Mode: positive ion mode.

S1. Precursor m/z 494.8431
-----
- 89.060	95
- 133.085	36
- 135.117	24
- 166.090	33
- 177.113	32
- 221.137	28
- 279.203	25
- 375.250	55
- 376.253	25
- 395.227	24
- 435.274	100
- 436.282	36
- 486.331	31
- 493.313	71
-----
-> By mass alone: 135.117 C10H15+, 89.060 C4H9O2+. Often a marker: 89.060 (polyethylene glycol unit); isomers are possible. Retention 6.8 min.

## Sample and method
Organism or sample type: Homo sapiens
Instrument: maXis
Study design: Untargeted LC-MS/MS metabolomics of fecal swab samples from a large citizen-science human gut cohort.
Clinical group: unhealthy (not otherwise specified)
Extract: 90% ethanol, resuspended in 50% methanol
Material: feces
Data set: AmericanGut3K dataset
Repository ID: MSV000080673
